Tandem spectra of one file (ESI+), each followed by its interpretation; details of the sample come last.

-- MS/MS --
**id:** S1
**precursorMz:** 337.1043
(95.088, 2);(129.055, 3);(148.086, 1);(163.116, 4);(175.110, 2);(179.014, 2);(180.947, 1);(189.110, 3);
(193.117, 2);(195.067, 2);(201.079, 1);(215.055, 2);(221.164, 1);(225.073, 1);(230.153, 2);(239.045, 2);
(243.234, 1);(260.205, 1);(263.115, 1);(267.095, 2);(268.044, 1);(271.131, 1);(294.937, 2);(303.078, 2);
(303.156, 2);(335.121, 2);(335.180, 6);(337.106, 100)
Composition C18H18NaO5+; not identified further. This ion alone may not settle the call. Retention 3.1 min.

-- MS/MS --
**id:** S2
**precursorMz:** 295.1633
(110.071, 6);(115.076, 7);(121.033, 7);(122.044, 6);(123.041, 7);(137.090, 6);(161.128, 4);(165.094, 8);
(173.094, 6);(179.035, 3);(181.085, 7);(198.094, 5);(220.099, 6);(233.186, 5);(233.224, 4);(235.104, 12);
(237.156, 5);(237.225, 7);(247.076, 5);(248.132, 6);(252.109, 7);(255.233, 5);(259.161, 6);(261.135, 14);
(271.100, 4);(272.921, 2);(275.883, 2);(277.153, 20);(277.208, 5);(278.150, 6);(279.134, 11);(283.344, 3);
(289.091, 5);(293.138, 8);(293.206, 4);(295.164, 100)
Ion formula probably C15H23N2O4+. This scan alone may not settle the call. Retention 3.2 min.

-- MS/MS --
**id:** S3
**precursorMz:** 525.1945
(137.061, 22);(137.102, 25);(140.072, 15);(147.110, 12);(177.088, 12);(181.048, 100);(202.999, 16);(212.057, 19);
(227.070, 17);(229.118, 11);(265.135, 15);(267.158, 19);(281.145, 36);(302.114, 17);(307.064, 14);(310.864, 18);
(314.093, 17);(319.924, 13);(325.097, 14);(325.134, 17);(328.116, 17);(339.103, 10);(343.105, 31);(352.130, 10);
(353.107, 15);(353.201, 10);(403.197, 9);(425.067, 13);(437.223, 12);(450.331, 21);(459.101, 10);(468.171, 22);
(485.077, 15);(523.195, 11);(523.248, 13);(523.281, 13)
Ion formula probably C25H33O12+. This scan alone may not settle the call. Retention 3.2 min.

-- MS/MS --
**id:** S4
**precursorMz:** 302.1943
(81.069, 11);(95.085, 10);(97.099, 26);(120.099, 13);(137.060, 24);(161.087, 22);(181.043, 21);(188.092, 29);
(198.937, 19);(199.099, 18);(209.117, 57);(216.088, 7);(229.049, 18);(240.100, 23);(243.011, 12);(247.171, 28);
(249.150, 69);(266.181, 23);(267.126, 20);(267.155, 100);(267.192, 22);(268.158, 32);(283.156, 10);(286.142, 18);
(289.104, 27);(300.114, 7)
Ion formula probably C15H28NO5+. Retention 3.2 min.

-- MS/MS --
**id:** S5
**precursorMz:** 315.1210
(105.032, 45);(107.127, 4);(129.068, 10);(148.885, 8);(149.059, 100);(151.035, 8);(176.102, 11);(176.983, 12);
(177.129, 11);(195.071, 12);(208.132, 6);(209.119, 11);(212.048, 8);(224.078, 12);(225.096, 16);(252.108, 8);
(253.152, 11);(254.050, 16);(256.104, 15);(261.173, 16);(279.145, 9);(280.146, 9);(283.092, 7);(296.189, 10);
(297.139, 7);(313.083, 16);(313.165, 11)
[M+H]+ of C18H18O5; best candidate, uncertain: Diethylene glycol dibenzoate, O=C(OCCOCCOC(=O)c1ccccc1)c1ccccc1. Retention 3.2 min.

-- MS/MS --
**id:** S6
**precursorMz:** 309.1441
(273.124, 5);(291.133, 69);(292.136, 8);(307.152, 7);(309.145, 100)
C15H21N2O5+; most likely C15H20N2O5 as [M+H]+. No structure assigned. Retention 3.2 min.
Peak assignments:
  309.145 = C15H21N2O5+ precursor
  291.133 = C15H19N2O4+ loss of H2O
  273.124 = C15H17N2O3+ loss of 2 H2O

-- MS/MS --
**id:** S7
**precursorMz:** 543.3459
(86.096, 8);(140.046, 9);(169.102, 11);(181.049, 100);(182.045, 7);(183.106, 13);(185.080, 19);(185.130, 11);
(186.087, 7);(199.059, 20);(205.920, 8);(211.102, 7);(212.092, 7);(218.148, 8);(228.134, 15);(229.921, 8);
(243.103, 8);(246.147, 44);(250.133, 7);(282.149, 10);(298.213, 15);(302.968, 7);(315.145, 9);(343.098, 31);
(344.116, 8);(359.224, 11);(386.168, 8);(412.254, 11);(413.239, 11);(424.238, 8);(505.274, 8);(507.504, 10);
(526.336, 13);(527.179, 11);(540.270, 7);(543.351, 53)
Ion formula probably C25H47N6O7+. This scan alone may not settle the call. Retention 3.2 min.
Peak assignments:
  543.351 = C25H47N6O7+ precursor
  413.239 = C19H33N4O6+ loss of C6H14N2O
  412.254 = C19H34N5O5+ loss of C6H13NO2
  386.168 = C15H24N5O7+ loss of C10H23N
  315.145 = C15H23O7+
  298.213 = C15H28N3O3+
  282.149 = C18H20NO2+
  250.133 = C16H16N3+
  228.134 = C10H18N3O3+
  211.102 = C5H15N4O5+
  199.059 = C9H11O5+
  186.087 = C7H12N3O3+
  185.080 = C9H13O4+
  181.049 = C9H9O4+
  169.102 = C13H13+
  86.096 = C5H12N+

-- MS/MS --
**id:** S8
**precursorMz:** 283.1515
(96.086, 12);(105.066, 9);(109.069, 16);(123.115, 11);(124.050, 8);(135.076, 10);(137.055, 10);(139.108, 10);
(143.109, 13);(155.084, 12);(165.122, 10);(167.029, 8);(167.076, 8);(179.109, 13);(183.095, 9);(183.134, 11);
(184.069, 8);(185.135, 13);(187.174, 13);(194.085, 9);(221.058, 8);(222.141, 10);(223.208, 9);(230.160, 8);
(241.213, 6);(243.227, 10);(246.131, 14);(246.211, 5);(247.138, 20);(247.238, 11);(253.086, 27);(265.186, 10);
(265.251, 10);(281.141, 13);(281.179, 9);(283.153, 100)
Ion formula probably C15H23O5+. This scan alone may not settle the call. Some main peaks are unassigned, so the spectrum may be mixed. Retention 3.2 min.

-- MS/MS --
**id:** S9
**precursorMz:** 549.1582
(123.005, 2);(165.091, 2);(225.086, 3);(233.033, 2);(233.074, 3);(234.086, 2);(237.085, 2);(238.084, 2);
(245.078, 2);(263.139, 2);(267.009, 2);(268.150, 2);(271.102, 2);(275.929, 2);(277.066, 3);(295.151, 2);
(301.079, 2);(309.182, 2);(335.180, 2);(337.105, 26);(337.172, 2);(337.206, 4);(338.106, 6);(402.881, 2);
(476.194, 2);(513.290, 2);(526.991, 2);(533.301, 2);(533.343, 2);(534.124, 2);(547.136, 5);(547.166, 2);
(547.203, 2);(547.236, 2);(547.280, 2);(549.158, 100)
Ion formula probably C24H30NaO13+. This scan alone may not settle the call. Retention 3.2 min.
Peak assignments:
  549.158 = C24H30NaO13+ precursor
  337.105 = C18H18NaO5+
  309.182 = C19H26NaO2+
  271.102 = C9H19O9+
  263.139 = C17H20NaO+
  245.078 = C12H14NaO4+
  225.086 = C13H14NaO2+
  165.091 = C10H13O2+
  123.005 = C4H4NaO3+

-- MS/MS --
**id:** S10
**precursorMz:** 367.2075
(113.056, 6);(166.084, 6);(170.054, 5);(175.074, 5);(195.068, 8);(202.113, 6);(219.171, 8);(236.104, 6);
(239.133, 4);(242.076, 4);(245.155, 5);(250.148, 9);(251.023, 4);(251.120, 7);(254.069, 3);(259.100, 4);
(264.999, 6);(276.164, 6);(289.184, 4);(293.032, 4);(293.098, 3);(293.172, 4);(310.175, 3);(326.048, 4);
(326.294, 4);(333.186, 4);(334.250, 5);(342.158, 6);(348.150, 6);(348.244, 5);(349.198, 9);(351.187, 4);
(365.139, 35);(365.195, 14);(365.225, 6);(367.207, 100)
Ion formula probably C18H32NaO6+. This scan alone may not settle the call. Retention 3.3 min.

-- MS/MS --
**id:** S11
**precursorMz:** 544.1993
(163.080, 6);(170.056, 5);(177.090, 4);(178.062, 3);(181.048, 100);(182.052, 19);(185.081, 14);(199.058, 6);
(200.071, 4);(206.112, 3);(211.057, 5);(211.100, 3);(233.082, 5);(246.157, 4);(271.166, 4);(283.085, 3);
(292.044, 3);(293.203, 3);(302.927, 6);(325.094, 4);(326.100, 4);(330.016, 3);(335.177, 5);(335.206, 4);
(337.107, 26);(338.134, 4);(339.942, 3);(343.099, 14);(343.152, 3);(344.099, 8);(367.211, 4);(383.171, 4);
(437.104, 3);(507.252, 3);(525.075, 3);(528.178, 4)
Tentatively COc1cc(C(=O)OCC2OC(Oc3cc(OC)c(OC)c(OC)c3)C(O)C(O)C2O)cc(OC)c1O or a related isomer (C24H30O13, [M+NH4]+). Likely class: Tannins. This scan alone may not settle the call. Retention 3.3 min.
Peak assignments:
  367.211 = C20H31O6+ loss of C4H3NO7
  344.099 = C14H18NO9+
  343.099 = C15H19O9+
  233.082 = C13H13O4+
  199.058 = C9H11O5+
  185.081 = C9H13O4+
  181.048 = C9H9O4+
  177.090 = C11H13O2+
Candidates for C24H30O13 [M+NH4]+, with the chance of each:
  COc1cc(C(=O)OCC2OC(Oc3cc(OC)c(OC)c(OC)c3)C(O)C(O)C2O)cc(OC)c1O, p=0.15
  COc1cc(OC)c(OC2OC(COC(=O)c3cc(OC)c(O)c(OC)c3)C(O)C(O)C2O)c(OC)c1 (in silico), p=0.04
  none of these, p=0.81

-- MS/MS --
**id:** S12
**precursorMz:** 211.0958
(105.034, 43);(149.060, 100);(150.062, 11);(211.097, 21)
[M+H]+ of C11H14O4, probably 2-(2-Hydroxyethoxy)ethyl benzoate, O=C(OCCOCCO)c1ccccc1. Likely class: Benzene and substituted derivatives. Retention 3.3 min.
Peak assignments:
  211.097 = C11H15O4+ precursor
  149.060 = C9H9O2+ loss of C2H6O2
  105.034 = C7H5O+ benzoyl
Candidates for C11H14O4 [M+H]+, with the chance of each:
  2-(2-Hydroxyethoxy)ethyl benzoate, O=C(OCCOCCO)c1ccccc1, p=0.76
  none of these, p=0.24

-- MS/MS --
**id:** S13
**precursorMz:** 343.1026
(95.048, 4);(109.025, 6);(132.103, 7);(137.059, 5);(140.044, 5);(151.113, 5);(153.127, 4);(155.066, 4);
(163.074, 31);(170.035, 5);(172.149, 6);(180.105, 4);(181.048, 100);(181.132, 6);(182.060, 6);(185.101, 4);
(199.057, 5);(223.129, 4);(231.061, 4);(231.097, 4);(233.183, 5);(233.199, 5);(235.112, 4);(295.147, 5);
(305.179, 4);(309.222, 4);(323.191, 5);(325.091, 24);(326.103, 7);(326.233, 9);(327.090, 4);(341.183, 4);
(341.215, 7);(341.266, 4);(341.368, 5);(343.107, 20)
Ion formula probably C15H19O9+. May be an in-source fragment. Retention 3.3 min.
Peak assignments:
  325.091 = C15H17O8+ loss of H2O
  181.048 = C9H9O4+ loss of C6H10O5
  163.074 = C10H11O2+ loss of C5H8O7
  151.113 = C10H15O+ loss of C5H4O8
  137.059 = C8H9O2+

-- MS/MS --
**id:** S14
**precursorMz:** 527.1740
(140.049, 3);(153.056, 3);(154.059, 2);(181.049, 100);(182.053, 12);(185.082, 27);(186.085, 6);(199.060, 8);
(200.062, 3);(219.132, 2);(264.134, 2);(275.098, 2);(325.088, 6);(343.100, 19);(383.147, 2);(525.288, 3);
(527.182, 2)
Tentatively COc1cc(C(=O)OCC2OC(Oc3cc(OC)c(OC)c(OC)c3)C(O)C(O)C2O)cc(OC)c1O or a related isomer (C24H30O13, [M+H]+). Likely class: Tannins. Retention 3.3 min.
Peak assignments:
  343.100 = C15H19O9+ loss of C9H12O4
  199.060 = C9H11O5+
  185.082 = C9H13O4+
  181.049 = C9H9O4+
Candidates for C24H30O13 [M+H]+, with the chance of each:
  COc1cc(C(=O)OCC2OC(Oc3cc(OC)c(OC)c(OC)c3)C(O)C(O)C2O)cc(OC)c1O, p=0.12
  COc1cc(OC)c(OC2OC(COC(=O)c3cc(OC)c(O)c(OC)c3)C(O)C(O)C2O)c(OC)c1 (in silico), p=0.04
  none of these, p=0.84

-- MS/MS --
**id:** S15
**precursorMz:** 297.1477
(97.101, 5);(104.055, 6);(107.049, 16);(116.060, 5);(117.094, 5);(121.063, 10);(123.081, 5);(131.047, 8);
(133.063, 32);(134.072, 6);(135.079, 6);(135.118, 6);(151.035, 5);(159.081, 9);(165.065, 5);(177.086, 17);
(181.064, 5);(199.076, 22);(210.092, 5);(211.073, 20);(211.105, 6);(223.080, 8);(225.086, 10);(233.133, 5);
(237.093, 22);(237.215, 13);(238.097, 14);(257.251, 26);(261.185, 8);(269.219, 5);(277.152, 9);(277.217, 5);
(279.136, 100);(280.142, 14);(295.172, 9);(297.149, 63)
C19H21O3+; most likely C19H20O3 as [M+H]+. No structure assigned. This scan alone may not settle the call. Retention 3.3 min.
Peak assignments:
  297.149 = C19H21O3+ precursor
  279.136 = C19H19O2+ loss of H2O
  233.133 = C18H17+ loss of CH2O2 + H2O
  199.076 = C13H11O2+ loss of C6H10O
  181.064 = C13H9O+ loss of C6H12O2
  159.081 = C11H11O+ loss of C8H10O2
  135.079 = C9H11O+ loss of C10H10O2
  123.081 = C8H11O+ loss of C11H10O2
  107.049 = C7H7O+ loss of C12H14O2
  97.101 = C7H13+
Candidates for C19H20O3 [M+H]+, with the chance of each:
  Cryptotanshinone, CC1COC2=C1C(=O)C(=O)c1c2ccc2c1CCCC2(C)C, p=0.06
  acerogenin C, O=C1CCCCc2ccc(O)c(c2)Oc2ccc(cc2)CC1, p=0.04
  none of these, p=0.90

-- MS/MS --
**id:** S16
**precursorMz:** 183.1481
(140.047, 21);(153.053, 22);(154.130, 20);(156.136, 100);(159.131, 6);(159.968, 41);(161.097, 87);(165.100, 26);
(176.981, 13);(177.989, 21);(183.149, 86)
Composition C10H19N2O+; not identified further. This scan alone may not settle the call. Some main peaks are unassigned, so the spectrum may be mixed. Retention 3.3 min.

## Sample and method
Species: Homo sapiens
MS platform: maXis
Preparation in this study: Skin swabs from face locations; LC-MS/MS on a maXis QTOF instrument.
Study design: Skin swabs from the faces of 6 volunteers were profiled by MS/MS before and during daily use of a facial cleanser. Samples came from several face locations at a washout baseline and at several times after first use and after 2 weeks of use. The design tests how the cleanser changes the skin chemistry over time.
Sample: treatment: Colgate facial cleanser; material: facial skin swab; time: day 1, 8 hours after first use
Title: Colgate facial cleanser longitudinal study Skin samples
